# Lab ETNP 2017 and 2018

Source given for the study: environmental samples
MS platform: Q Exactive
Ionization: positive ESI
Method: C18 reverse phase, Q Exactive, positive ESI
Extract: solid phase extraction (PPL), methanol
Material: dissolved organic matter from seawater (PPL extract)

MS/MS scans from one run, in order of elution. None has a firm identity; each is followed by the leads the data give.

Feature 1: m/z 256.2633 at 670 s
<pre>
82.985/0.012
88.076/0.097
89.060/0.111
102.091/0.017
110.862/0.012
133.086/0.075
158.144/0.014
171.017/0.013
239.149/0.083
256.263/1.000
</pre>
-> The ion is C16H34NO+.

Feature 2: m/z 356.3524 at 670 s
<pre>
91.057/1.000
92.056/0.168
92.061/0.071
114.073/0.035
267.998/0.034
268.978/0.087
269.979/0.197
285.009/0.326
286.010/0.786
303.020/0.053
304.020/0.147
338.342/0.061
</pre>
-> The ion is C22H46NO2+. A better scan would help confirm this. Much of the strong signal is not assigned to this ion.

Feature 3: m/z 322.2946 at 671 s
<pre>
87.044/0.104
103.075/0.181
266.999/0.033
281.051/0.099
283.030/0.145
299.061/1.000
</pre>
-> Reads as siloxane background ion. Estimated probability 0.95.
